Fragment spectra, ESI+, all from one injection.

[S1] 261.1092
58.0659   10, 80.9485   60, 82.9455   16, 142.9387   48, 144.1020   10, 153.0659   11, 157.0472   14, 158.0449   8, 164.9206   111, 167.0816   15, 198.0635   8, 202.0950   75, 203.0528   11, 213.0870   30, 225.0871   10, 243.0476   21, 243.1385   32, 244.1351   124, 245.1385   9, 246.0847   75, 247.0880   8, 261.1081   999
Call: Likely formula C10H16N2O6 ([M+H]+, ion C10H17N2O6+). Retention time: 57 s.

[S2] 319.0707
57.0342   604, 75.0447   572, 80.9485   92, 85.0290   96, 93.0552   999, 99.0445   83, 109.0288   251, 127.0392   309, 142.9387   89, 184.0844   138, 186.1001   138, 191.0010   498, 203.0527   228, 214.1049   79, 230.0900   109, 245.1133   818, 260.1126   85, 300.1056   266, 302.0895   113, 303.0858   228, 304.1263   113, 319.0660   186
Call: [M+H]+ of C9H18O10S; a weak lead is O=S(=O)(O)CC1OC(OCC(O)CO)C(O)C(O)C1O or something close to it. Class: Glycerolipids. This ion alone may not settle the call. Retention time: 57 s.
Peak formulas, by exact mass: 57.0342: C3H5O+; 75.0447: C3H7O2+; 85.0290: C4H5O2+; 93.0552: C3H9O3+; 99.0445: C5H7O2+; 109.0288: C6H5O2+; 127.0392: C6H7O3+; 191.0010: C6H7O5S+

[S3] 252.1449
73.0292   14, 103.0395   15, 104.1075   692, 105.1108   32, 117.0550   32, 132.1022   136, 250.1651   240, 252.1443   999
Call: Likely formula C10H22NO6 ([M]+, ion C10H22NO6+). Retention time: 58 s.
Peak formulas, by exact mass: 104.1075: C5H14NO+; 117.0550: C5H9O3+; 132.1022: C6H14NO2+; 252.1443: precursor
Possible structures for C10H22NO6 [M]+ (probability): 0.20 C[N+](C)(C)CCOC(=O)C(O)C(O)C(O)CO (in silico); 0.80 other

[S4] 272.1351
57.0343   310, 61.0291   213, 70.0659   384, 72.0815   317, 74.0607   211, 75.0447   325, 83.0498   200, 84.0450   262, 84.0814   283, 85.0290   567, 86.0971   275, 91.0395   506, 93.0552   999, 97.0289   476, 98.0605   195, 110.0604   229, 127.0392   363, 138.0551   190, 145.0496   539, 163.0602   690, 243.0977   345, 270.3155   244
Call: Ion formula probably C9H22NO8+. Retention time: 59 s.
Peak formulas, by exact mass: 57.0343: C3H5O+; 61.0291: C2H5O2+; 75.0447: C3H7O2+; 83.0498: C5H7O+; 85.0290: C4H5O2+; 91.0395: C3H7O3+; 93.0552: C3H9O3+; 97.0289: C5H5O2+; 127.0392: C6H7O3+; 145.0496: C6H9O4+; 163.0602: C6H11O5+

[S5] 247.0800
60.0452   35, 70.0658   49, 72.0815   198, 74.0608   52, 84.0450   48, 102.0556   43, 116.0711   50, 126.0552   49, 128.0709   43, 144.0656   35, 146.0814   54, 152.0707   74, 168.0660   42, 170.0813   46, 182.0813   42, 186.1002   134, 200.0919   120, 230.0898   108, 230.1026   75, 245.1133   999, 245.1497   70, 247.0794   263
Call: By mass alone: 74.0608 C3H8NO+, 72.0815 C4H10N+. Retention time: 59 s.

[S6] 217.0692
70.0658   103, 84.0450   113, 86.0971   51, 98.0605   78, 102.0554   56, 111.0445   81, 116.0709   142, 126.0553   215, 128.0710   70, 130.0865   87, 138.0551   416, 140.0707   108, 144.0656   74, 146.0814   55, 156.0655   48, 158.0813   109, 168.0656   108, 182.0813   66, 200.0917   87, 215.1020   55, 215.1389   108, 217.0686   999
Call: By mass alone: 144.0656 C6H10NO3+, 111.0445 C6H7O2+, 98.0605 C5H8NO+, 84.0450 C4H6NO+, 70.0658 C4H8N+. Possible markers: 84.0450 (glutamate or glutamine fragment), 70.0658 (proline immonium). Retention time: 59 s.

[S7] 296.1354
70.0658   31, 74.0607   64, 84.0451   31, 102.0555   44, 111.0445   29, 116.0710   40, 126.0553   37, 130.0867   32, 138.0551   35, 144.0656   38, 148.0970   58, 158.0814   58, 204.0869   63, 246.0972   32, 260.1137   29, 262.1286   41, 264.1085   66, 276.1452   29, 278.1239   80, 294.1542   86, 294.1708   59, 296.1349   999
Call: Likely formula C11H21NO8 ([M+H]+, ion C11H22NO8+). Retention time: 60 s.
Peak formulas, by exact mass: 70.0658: C4H8N+; 74.0607: C3H8NO+; 84.0451: C4H6NO+; 102.0555: C4H8NO2+; 111.0445: C6H7O2+; 116.0710: C5H10NO2+; 126.0553: C6H8NO2+; 130.0867: C6H12NO2+; 138.0551: C7H8NO2+; 144.0656: C6H10NO3+; 148.0970: C6H14NO3+; 158.0814: C7H12NO3+; 204.0869: C8H14NO5+ loss of C3H8O3; 246.0972: C10H16NO6+ loss of CH6O2; 260.1137: C11H18NO6+ loss of 2 H2O; 264.1085: C10H18NO7+ loss of CH4O; 278.1239: C11H20NO7+ loss of H2O; 296.1349: precursor

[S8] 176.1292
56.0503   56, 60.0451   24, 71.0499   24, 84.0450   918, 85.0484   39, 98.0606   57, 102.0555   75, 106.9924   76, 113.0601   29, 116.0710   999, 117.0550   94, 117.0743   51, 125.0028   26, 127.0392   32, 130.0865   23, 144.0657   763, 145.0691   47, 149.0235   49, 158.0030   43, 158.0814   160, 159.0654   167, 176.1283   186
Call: Likely formula C8H17NO3 ([M+H]+, ion C8H18NO3+). Retention time: 62 s.
Peak formulas, by exact mass: 56.0503: C3H6N+; 84.0450: C4H6NO+ loss of C4H12O2; 98.0606: C5H8NO+ loss of C3H10O2; 102.0555: C4H8NO2+ loss of C4H10O; 116.0710: C5H10NO2+ loss of C3H8O; 117.0550: C5H9O3+ loss of C3H9N; 176.1283: precursor

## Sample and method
Listed for the study as a whole: Synechococcus, environmental samples
Acquired on: Q Exactive HF-X
Study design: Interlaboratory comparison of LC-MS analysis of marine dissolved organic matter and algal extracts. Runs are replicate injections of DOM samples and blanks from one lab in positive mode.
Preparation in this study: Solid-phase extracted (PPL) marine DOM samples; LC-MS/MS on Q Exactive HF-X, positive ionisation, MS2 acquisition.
Method: positive mode, MS2, Q Exactive HF-X
Project: DOM Interlab-LCMS 2021 - lab 18
MassIVE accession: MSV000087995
